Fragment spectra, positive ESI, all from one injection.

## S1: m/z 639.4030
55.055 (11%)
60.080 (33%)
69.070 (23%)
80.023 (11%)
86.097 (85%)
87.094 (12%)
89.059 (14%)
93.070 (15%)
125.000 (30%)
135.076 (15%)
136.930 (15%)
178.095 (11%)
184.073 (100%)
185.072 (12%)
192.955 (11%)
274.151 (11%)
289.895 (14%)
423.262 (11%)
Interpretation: Fragments with one fitting formula: 93.070 C7H9+, 89.059 C4H9O2+, 86.097 C5H12N+, 69.070 C5H9+, 60.080 C3H10N+, 55.055 C4H7+. Observed at 4.5 min.

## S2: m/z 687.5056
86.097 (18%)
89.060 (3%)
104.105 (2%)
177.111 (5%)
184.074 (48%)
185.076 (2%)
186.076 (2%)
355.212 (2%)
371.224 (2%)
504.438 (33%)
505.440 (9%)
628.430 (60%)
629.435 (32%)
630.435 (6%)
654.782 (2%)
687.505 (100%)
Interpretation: Neutral losses: C3H9N to 628.430. Fragments with one fitting formula: 89.060 C4H9O2+, 86.097 C5H12N+. Observed at 4.8 min.

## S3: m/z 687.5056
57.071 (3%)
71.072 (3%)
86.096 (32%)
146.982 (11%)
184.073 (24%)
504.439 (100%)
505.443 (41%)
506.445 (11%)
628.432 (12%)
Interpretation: Neutral losses: C3H9N to 628.432. Fragments with one fitting formula: 86.096 C5H12N+. Observed at 4.7 min.

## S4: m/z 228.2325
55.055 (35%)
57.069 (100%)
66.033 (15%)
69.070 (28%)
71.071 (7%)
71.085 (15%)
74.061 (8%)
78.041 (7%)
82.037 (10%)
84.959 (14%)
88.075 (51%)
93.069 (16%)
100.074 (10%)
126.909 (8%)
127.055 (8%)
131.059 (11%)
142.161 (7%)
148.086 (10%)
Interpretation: [M+H]+ of C14H29NO; a weak lead is Tetradecanamide, CCCCCCCCCCCCCC(N)=O or something close to it. Confidence 0.57. Observed at 4.2 min.
Chance of each structure for C14H29NO [M+H]+: Tetradecanamide, CCCCCCCCCCCCCC(N)=O (57%) | NN-Dimethyllauramide, CCCCCCCCCCCC(=O)N(C)C (5%) | none of these (38%)
Peak assignments: m/z 55.055 C4H7+ | m/z 57.069 C4H9+ | m/z 69.070 C5H9+ | m/z 71.085 C5H11+ | m/z 74.061 C3H8NO+ | m/z 88.075 C4H10NO+

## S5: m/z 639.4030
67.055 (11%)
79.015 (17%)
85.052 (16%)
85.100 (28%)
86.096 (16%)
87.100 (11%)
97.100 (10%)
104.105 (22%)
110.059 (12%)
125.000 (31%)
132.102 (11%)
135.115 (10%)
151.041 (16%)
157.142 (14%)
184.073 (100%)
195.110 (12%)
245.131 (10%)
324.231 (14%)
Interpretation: Fragments with one fitting formula: 132.102 C6H14NO2+, 86.096 C5H12N+, 67.055 C5H7+. Observed at 4.5 min.

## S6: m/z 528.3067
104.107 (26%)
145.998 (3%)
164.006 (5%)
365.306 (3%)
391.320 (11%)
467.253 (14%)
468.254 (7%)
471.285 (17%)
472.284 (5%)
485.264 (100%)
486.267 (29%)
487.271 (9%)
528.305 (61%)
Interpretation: Tentatively the lipid LPE 20:2 (C25H48NO7P, [M+Na]+). Confidence 0.61. Observed at 3.9 min.
Peak assignments: m/z 104.107 C5H14NO+ | m/z 467.253 C23H41NaO6P+ loss of C2H7NO | m/z 472.284 C24H43NO6P+ loss of CH5NaO | m/z 485.264 C23H43NaO7P+ loss of C2H5N | m/z 528.305 C25H48NNaO7P+ (precursor)

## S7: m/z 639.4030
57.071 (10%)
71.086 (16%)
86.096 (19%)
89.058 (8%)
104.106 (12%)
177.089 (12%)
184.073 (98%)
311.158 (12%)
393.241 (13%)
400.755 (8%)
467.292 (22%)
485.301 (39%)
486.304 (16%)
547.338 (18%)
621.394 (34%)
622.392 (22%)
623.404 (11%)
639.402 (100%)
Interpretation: Neutral losses: H2O to 621.394. Fragments with one fitting formula: 104.106 C5H14NO+, 86.096 C5H12N+, 71.086 C5H11+. Observed at 4.5 min.

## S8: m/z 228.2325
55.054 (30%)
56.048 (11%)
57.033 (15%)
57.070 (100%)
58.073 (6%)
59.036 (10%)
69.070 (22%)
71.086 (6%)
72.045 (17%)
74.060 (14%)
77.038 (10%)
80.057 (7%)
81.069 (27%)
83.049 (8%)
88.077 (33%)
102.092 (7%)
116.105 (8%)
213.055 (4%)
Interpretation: [M+H]+ of C14H29NO; a weak lead is Tetradecanamide, CCCCCCCCCCCCCC(N)=O or something close to it. Confidence 0.57. Observed at 4.1 min.
Chance of each structure for C14H29NO [M+H]+: Tetradecanamide, CCCCCCCCCCCCCC(N)=O (57%) | NN-Dimethyllauramide, CCCCCCCCCCCC(=O)N(C)C (9%) | none of these (34%)
Peak assignments: m/z 55.054 C4H7+ | m/z 57.033 C3H5O+ | m/z 57.070 C4H9+ | m/z 69.070 C5H9+ | m/z 71.086 C5H11+ | m/z 72.045 C3H6NO+ | m/z 74.060 C3H8NO+ | m/z 81.069 C6H9+ | m/z 83.049 C5H7O+ | m/z 102.092 C5H12NO+

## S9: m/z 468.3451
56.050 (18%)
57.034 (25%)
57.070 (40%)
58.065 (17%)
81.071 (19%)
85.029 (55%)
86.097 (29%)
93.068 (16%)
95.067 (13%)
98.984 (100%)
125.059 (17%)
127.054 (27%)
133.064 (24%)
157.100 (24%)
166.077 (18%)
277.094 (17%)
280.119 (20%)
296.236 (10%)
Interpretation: Best ion formula, uncertain: C23H51NO6P+. Confidence 0.60. Observed at 4.6 min.
Peak assignments: m/z 56.050 C3H6N+ | m/z 57.034 C3H5O+ | m/z 57.070 C4H9+ | m/z 58.065 C3H8N+ | m/z 85.029 C4H5O2+ | m/z 86.097 C5H12N+ | m/z 98.984 H4O4P+ | m/z 125.059 C7H9O2+ | m/z 127.054 C10H7+ | m/z 133.064 C9H9O+ | m/z 296.236 C14H35NO3P+

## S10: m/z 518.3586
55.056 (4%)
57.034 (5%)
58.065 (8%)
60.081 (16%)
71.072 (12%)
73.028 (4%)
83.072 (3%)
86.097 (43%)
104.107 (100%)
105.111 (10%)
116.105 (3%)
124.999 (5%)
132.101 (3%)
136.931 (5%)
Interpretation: Tentatively the lipid LPC O-19:3 (C27H52NO6P, [M+H]+). Confidence 0.57. Observed at 3.6 min.
Peak assignments: m/z 57.034 C3H5O+ | m/z 58.065 C3H8N+ | m/z 60.081 C3H10N+ | m/z 73.028 C3H5O2+ | m/z 86.097 C5H12N+ | m/z 104.107 C5H14NO+ | m/z 124.999 C2H6O4P+

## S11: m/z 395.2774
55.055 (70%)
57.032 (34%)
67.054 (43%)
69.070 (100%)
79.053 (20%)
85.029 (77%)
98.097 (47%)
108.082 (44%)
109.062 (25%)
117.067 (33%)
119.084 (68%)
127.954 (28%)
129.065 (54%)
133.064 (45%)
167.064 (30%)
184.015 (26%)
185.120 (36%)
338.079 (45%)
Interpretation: Fragments with one fitting formula: 129.065 C5H9N2O2+, 98.097 C6H12N+, 85.029 C4H5O2+, 69.070 C5H9+, 67.054 C5H7+, 55.055 C4H7+. Observed at 4.1 min.

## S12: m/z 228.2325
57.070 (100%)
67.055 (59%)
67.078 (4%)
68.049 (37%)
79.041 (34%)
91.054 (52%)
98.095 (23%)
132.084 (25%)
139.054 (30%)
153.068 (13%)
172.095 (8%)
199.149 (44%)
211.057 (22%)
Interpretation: Ion C14H30NO+, likely [M+H]+ of C14H29NO; structure open. Observed at 4.2 min.

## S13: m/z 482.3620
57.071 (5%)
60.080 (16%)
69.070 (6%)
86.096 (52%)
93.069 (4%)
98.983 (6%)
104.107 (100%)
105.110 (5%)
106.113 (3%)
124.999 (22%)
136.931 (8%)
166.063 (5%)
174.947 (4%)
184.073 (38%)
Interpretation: Ion C24H53NO6P+, likely [M+H]+ of C24H52NO6P; structure open. Likely class: Glycerophospholipids. Confidence 0.93. Observed at 3.5 min.
Peak assignments: m/z 57.071 C4H9+ | m/z 60.080 C3H10N+ | m/z 69.070 C5H9+ | m/z 86.096 C5H12N+ | m/z 93.069 C7H9+ | m/z 98.983 H4O4P+ | m/z 104.107 C5H14NO+ | m/z 124.999 C2H6O4P+ | m/z 166.063 C5H13NO3P+ | m/z 184.073 C5H15NO4P+

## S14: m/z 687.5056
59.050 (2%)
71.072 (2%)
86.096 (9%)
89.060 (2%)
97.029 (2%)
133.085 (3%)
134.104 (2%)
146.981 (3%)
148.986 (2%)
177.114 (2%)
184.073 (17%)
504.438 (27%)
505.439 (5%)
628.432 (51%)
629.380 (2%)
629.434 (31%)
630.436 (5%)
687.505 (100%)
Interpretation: Neutral losses: C3H9N to 628.432. Fragments with one fitting formula: 86.096 C5H12N+. Observed at 4.7 min.

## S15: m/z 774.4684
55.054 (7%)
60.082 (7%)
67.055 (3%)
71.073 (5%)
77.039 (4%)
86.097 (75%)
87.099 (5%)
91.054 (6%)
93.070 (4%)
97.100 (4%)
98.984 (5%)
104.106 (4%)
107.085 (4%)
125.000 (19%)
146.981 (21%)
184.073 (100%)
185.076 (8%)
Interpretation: Fragments with one fitting formula: 91.054 C7H7+, 86.097 C5H12N+, 55.054 C4H7+. Observed at 4.6 min.

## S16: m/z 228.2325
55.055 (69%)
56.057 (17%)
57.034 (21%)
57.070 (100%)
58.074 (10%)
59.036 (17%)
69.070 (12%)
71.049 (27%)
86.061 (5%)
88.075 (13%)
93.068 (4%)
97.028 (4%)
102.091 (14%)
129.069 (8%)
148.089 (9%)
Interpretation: [M+H]+ of C14H29NO; a weak lead is Tetradecanamide, CCCCCCCCCCCCCC(N)=O or something close to it. Confidence 0.63. Observed at 4.1 min.
Chance of each structure for C14H29NO [M+H]+: Tetradecanamide, CCCCCCCCCCCCCC(N)=O (43%) | none of these (57%)
Peak assignments: m/z 55.055 C4H7+ | m/z 57.034 C3H5O+ | m/z 57.070 C4H9+ | m/z 69.070 C5H9+ | m/z 71.049 C4H7O+ | m/z 86.061 C4H8NO+ | m/z 102.091 C5H12NO+

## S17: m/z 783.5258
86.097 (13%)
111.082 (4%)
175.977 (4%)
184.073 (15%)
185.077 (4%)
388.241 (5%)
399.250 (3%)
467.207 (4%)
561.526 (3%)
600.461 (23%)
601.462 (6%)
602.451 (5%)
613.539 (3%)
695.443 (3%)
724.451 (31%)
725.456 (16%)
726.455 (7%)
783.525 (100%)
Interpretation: Probably PC 34:6;O, C42H72NO9P, as [M+NH4]+. A better scan would help confirm this. Confidence 0.70. Observed at 4.3 min.
Peak assignments: m/z 86.097 C5H12N+ | m/z 184.073 C5H15NO4P+ | m/z 467.207 C23H34NO7P+• | m/z 613.539 C37H73O6+ | m/z 695.443 C37H64N2O8P+ loss of C5H12O | m/z 724.451 C39H67NO9P+ loss of C3H9N | m/z 783.525 C42H76N2O9P+ (precursor)

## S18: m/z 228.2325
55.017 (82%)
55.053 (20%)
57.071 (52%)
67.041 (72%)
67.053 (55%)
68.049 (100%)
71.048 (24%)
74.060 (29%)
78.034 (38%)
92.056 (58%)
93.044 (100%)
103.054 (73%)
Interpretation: Ion formula C14H30NO+; adduct and structure open. A better scan would help confirm this. Observed at 4.2 min.

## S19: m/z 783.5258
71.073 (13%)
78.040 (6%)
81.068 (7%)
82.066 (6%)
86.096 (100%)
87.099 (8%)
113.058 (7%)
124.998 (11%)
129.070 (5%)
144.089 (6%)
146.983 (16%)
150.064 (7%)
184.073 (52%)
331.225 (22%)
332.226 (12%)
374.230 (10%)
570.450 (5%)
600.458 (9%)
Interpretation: Tentatively the lipid PC 34:6;O (C42H72NO9P, [M+NH4]+). Confidence 0.58. Observed at 4.3 min.
Peak assignments: m/z 82.066 C5H8N+ | m/z 86.096 C5H12N+ | m/z 124.998 C4HN2O3+ | m/z 129.070 C10H9+ | m/z 184.073 C5H15NO4P+ | m/z 331.225 C21H31O3+ | m/z 374.230 C15H37NO7P+ | m/z 600.458 C30H67NO8P+

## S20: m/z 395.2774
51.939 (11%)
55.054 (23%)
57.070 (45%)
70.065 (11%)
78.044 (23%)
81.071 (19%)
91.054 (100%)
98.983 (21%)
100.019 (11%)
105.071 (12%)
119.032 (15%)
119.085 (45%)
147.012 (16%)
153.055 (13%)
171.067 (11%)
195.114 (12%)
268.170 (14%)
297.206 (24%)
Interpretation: Fragments with one fitting formula: 153.055 C8H9O3+, 119.085 C9H11+, 91.054 C7H7+, 70.065 C4H8N+, 57.070 C4H9+, 55.054 C4H7+. Possible markers: 91.054 (benzyl or tropylium). Observed at 3.8 min.

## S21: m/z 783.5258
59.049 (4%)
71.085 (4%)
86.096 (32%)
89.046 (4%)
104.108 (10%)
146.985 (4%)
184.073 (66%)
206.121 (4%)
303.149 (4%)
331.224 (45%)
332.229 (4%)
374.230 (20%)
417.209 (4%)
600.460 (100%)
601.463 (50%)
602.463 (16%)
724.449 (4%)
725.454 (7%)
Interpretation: Probably PC 34:6;O, C42H72NO9P, as [M+NH4]+. Confidence 0.75. Observed at 4.3 min.
Peak assignments: m/z 71.085 C5H11+ | m/z 86.096 C5H12N+ | m/z 104.108 C5H14NO+ | m/z 184.073 C5H15NO4P+ | m/z 331.224 C16H31N2O5+

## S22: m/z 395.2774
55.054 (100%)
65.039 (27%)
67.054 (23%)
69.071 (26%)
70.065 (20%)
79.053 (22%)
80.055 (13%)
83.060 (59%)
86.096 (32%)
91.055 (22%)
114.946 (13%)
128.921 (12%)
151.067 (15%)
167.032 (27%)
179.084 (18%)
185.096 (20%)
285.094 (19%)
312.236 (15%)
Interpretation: Fragments with one fitting formula: 91.055 C7H7+, 86.096 C5H12N+, 83.060 C4H7N2+, 70.065 C4H8N+, 67.054 C5H7+, 65.039 C5H5+, 55.054 C4H7+. Possible markers: 91.055 (benzyl or tropylium), 86.096 (leucine or isoleucine immonium), 70.065 (proline immonium). Observed at 4.1 min.

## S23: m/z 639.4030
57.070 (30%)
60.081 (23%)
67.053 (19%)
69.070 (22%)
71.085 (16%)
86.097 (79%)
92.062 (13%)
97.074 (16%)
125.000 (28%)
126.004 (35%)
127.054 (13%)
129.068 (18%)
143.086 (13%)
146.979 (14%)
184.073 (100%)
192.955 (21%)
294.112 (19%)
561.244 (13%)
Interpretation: Fragments with one fitting formula: 143.086 C11H11+, 127.054 C10H7+, 86.097 C5H12N+, 71.085 C5H11+, 69.070 C5H9+, 67.053 C5H7+, 60.081 C3H10N+, 57.070 C4H9+. Observed at 4.5 min.

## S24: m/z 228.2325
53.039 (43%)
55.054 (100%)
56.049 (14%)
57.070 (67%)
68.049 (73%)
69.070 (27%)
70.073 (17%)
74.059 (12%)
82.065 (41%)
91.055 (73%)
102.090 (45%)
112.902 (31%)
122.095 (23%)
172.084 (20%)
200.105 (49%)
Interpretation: Ion C14H30NO+, likely [M+H]+ of C14H29NO; structure open. Confidence 0.88. Observed at 4.2 min.
Chance of each structure for C14H29NO [M+H]+: Tetradecanamide, CCCCCCCCCCCCCC(N)=O (43%) | none of these (57%)
Peak assignments: m/z 53.039 C4H5+ | m/z 55.054 C4H7+ | m/z 56.049 C3H6N+ | m/z 57.070 C4H9+ | m/z 68.049 C4H6N+ | m/z 69.070 C5H9+ | m/z 74.059 C3H8NO+ | m/z 82.065 C5H8N+

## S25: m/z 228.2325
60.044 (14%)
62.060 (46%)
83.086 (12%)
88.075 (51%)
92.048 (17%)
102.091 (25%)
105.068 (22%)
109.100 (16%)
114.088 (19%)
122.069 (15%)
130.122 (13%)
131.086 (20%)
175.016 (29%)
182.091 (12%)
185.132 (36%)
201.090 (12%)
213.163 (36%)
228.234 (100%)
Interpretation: Fragments with one fitting formula: 102.091 C5H12NO+, 88.075 C4H10NO+, 83.086 C6H11+, 62.060 C2H8NO+, 60.044 C2H6NO+. Observed at 4.2 min.

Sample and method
Organism or sample type: Tunicata
MS platform: 6545 Q-TOF LC/MS
Preparation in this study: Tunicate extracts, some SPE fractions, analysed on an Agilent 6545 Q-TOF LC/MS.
Material: tunicate
Method: Agilent 6545 Q-TOF LC/MS
Study: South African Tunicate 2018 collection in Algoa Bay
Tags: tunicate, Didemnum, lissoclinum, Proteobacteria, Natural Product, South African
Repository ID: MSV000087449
